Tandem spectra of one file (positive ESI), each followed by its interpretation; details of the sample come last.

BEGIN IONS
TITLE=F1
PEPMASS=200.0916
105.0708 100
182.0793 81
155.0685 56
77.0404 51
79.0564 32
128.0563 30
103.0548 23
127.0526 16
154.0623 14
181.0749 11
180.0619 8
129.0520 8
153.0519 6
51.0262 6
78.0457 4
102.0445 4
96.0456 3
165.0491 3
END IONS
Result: No formula scored well. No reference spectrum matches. Elutes at 6.7 min.

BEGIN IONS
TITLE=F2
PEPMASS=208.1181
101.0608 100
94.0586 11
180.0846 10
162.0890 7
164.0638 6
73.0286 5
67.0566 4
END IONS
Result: Ion formula probably C8H18NO5+. Elutes at 6.7 min.
Peaks: 73.0286: C3H5O2+; 101.0608: C5H9O2+

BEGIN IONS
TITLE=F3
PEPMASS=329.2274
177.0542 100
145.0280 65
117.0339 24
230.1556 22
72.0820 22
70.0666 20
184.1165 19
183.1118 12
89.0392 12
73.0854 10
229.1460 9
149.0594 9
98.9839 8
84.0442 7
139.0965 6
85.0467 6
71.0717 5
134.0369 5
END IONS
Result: Low-mass fragments fit 89.0392 C7H5+, 84.0442 C4H6NO+, 72.0820 C4H10N+. No formula scored well. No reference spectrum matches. Elutes at 6.7 min.

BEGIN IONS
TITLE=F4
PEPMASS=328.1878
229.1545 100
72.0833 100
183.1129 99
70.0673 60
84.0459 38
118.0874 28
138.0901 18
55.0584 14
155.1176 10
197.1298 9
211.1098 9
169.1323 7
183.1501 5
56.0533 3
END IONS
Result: Likely formula C15H25N3O5 ([M+H]+, ion C15H26N3O5+). Elutes at 6.7 min.

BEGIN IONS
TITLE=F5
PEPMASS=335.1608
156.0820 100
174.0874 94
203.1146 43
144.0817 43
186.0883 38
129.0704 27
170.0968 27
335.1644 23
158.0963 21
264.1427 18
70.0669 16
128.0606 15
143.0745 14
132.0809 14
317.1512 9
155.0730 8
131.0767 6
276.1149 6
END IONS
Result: Mass differences fit C8H13NO5 to 132.0809. Low-mass fragments fit 170.0968 C12H12N+, 158.0963 C11H12N+, 156.0820 C11H10N+, 144.0817 C10H10N+, 132.0809 C9H10N+, 129.0704 C10H9+. No formula scored well. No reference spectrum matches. Elutes at 6.7 min.

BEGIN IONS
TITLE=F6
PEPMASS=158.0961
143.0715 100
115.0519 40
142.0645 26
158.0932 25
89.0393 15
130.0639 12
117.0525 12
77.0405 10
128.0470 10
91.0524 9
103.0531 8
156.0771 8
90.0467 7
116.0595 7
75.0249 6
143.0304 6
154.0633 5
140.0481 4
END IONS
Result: Ion formula probably C11H12N+. May be an in-source fragment. Elutes at 6.7 min.

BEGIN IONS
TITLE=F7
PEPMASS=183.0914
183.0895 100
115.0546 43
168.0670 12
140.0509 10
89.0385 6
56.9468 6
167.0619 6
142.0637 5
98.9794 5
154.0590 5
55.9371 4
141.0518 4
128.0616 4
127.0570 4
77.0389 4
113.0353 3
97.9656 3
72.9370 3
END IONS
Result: Ranked ion formulas (unconfirmed): C12H11N2+, score 0.82. If right, neutral C12H10N2, [M+H]+. Assuming C12H11N2+: main product ions: 115.0546 C9H7+, 89.0385 C7H5+, 77.0389 C6H5+. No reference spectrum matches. Elutes at 6.7 min.

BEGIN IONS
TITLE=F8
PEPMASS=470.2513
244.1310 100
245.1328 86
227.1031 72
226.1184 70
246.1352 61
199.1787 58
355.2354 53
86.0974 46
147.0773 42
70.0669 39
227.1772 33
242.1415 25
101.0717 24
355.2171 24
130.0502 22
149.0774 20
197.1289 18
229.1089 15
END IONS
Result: Low-mass fragments fit 130.0502 C5H8NO3+, 101.0717 C4H9N2O+, 86.0974 C5H12N+. Commonly read as 86.0974 (leucine or isoleucine immonium), though other structures fit. No formula scored well. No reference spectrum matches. Elutes at 6.8 min.

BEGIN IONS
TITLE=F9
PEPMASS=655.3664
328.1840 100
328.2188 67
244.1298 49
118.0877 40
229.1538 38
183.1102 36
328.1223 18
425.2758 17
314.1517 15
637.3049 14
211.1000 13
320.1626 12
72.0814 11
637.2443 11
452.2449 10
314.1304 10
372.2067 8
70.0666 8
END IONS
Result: Ion formula probably C30H51N6O10+. This ion alone may not settle the call. Elutes at 6.8 min.
Peaks: 72.0814: C4H10N+; 183.1102: C4H15N4O4+; 211.1000: C14H13NO+•; 229.1538: C11H21N2O3+; 244.1298: C10H18N3O4+; 328.1840: C10H26N5O7+; 328.2188: C11H30N5O6+; 372.2067: C12H30N5O8+; 452.2449: C27H34NO5+

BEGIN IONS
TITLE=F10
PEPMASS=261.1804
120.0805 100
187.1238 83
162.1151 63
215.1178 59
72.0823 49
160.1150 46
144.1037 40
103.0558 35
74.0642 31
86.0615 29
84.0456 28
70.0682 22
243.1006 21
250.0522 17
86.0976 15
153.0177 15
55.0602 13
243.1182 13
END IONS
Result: Ion formula probably C12H25N2O4+. Some main peaks are unassigned, so the spectrum may be mixed. Elutes at 6.8 min.

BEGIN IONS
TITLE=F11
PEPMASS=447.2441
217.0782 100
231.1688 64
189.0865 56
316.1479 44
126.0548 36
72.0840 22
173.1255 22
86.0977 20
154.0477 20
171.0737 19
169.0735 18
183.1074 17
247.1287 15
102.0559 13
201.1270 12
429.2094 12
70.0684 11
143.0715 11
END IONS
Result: Low-mass fragments fit 102.0559 C4H8NO2+. No formula scored well. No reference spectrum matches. Elutes at 6.8 min.

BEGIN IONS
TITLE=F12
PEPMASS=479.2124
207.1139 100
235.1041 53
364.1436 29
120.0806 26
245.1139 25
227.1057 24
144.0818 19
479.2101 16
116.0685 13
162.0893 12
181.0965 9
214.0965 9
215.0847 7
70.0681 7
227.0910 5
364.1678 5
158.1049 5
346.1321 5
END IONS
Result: Low-mass fragments fit 144.0818 C10H10N+, 120.0806 C8H10N+. Commonly read as 120.0806 (phenylalanine immonium), though other structures fit. No formula scored well. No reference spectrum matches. Elutes at 6.8 min.

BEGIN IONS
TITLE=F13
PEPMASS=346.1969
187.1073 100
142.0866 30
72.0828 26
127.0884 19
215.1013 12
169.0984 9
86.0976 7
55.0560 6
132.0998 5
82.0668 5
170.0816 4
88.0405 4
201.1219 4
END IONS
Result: [M+H]+ of C15H27N3O6; a weak lead is Asp-Val-Leu, CC(C)CC(NC(=O)C(NC(=O)C(N)CC(=O)O)C(C)C)C(=O)O or something close to it. Likely class: Polypeptides. Elutes at 6.8 min.
Peaks: 86.0976: C5H12N+; 142.0866: C7H12NO2+; 169.0984: C8H13N2O2+; 187.1073: C8H15N2O3+; 215.1013: C9H15N2O4+
Chance of each structure for C15H27N3O6 [M+H]+: Asp-Val-Leu, CC(C)CC(NC(=O)C(NC(=O)C(N)CC(=O)O)C(C)C)C(=O)O, p=9%; Asp-Val-Ile, CCC(C)C(NC(=O)C(NC(=O)C(N)CC(=O)O)C(C)C)C(=O)O, p=8%; none of these, p=83%

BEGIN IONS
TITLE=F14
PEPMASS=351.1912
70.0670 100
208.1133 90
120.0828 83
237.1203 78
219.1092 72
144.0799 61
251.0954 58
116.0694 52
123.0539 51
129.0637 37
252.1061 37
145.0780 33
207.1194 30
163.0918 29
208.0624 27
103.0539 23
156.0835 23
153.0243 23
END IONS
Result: Low-mass fragments fit 103.0539 C8H7+. No formula scored well. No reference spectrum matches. Elutes at 6.8 min.

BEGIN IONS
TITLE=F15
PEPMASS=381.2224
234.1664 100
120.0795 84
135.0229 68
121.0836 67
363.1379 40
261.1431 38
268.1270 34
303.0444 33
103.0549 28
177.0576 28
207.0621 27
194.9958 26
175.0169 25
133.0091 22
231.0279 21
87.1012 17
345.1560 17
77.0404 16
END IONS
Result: Ion formula probably C19H30N3O5+. What was isolated is the M+1 isotope of that ion. Elutes at 6.8 min.

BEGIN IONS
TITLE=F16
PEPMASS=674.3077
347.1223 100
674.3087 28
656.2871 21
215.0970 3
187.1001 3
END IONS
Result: Ranked ion formulas (unconfirmed): C38H48N3O4S2+, score 0.15. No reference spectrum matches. Elutes at 6.8 min.

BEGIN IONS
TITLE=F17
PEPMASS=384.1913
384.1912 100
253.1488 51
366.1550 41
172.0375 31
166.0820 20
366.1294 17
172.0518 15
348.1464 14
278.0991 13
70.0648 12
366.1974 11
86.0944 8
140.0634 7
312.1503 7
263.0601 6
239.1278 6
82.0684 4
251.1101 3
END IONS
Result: Ion formula probably C16H31N3NaO4S+. This ion alone may not settle the call. Elutes at 6.8 min.
Peaks: 70.0648: C4H8N+; 166.0820: C4H12N3O4+; 239.1278: C13H19O4+; 251.1101: C14H19O2S+; 384.1912: precursor

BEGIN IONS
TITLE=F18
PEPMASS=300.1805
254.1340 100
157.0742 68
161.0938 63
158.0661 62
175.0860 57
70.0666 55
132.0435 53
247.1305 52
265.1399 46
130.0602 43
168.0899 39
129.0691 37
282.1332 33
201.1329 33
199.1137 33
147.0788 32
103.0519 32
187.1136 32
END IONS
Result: Ion formula probably C15H26NO5+. Some main peaks are unassigned, so the spectrum may be mixed. Elutes at 6.8 min.

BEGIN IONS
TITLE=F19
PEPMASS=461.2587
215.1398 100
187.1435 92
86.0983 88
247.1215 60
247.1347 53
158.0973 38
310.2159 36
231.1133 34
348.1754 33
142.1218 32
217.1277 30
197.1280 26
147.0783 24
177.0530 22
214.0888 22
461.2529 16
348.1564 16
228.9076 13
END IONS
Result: Likely formula C20H36N4O8 ([M+H]+, ion C20H37N4O8+). A better scan would help confirm this. Elutes at 6.8 min.
Peaks: 142.1218: C8H16NO+; 147.0783: C8H9N3+•; 158.0973: C11H12N+; 177.0530: C8H7N3O2+•; 187.1435: C9H19N2O2+; 197.1280: C10H17N2O2+; 215.1398: C10H19N2O3+; 231.1133: C13H15N2O2+; 247.1215: C17H15N2+; 247.1347: C15H19O3+; 348.1564: C17H22N3O5+; 348.1754: C14H26N3O7+

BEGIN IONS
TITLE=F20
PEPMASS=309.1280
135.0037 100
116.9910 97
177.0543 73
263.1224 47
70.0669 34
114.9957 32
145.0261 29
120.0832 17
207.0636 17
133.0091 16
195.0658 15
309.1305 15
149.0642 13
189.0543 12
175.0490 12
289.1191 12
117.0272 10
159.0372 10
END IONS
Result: Mass differences fit CH2O2 to 263.1224. No formula scored well. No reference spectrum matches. Elutes at 6.9 min.

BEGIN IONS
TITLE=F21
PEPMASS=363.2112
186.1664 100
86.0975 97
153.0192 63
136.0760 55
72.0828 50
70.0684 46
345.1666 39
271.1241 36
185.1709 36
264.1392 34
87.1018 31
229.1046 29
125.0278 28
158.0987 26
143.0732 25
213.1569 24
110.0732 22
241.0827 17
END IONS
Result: Low-mass fragments fit 86.0975 C5H12N+. Commonly read as 86.0975 (leucine or isoleucine immonium), though other structures fit. No formula scored well. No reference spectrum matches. Elutes at 6.9 min.

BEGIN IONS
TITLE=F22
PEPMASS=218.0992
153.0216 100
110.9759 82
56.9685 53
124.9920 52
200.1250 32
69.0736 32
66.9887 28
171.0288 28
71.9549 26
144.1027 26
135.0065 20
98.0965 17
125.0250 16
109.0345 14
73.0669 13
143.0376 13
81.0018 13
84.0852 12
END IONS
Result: No formula scored well. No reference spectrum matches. Elutes at 6.9 min.

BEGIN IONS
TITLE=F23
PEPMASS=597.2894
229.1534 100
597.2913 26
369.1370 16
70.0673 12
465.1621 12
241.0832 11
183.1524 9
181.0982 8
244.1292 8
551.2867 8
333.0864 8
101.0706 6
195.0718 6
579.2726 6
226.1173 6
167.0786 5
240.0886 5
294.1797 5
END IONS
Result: Likely formula C26H40N6O10 ([M+H]+, ion C26H41N6O10+). Elutes at 6.9 min.
Peaks: 101.0706: C4H9N2O+; 181.0982: C9H13N2O2+; 195.0718: C4H11N4O5+; 240.0886: C12H10N5O+; 244.1292: C10H18N3O4+; 369.1370: C10H21N6O9+; 465.1621: C20H25N4O9+; 551.2867: C25H39N6O8+ loss of CH2O2; 597.2913: precursor
Chance of each structure for C26H40N6O10 [M+H]+: CCC(C)C(NC(=O)C1CCCN1C(=O)C(CCC(N)=O)NC(=O)C(CCC(=O)O)NC(=O)C1CCC(=O)N1)C(=O)O (in silico), p=11%; CC(C)CC(NC(=O)C1CCCN1C(=O)C(CCC(N)=O)NC(=O)C(CCC(=O)O)NC(=O)C1CCC(=O)N1)C(=O)O (in silico), p=3%; none of these, p=86%

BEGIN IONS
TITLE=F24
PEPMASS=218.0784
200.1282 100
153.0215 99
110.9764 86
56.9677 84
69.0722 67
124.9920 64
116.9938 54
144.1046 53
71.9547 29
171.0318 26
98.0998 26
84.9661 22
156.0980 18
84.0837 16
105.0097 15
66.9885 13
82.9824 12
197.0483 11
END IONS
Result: Ion formula probably C10H13NNaO3+. This ion alone may not settle the call. Some main peaks are unassigned, so the spectrum may be mixed. Elutes at 6.9 min.

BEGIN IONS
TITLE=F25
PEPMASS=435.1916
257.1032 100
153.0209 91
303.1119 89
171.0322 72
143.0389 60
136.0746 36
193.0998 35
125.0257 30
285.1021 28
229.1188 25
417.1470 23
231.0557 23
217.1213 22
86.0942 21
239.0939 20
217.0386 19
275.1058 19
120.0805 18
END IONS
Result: Low-mass fragments fit 120.0805 C8H10N+. Commonly read as 120.0805 (phenylalanine immonium), though other structures fit. Ranked ion formulas (unconfirmed): C25H27N2O5+, score 0.43. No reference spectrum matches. Elutes at 6.9 min.

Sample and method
Source given for the study: vinegar
Acquired on: Agilent 5977B,  TripleTOF5600
This injection: material: commercial vinegar
Dataset: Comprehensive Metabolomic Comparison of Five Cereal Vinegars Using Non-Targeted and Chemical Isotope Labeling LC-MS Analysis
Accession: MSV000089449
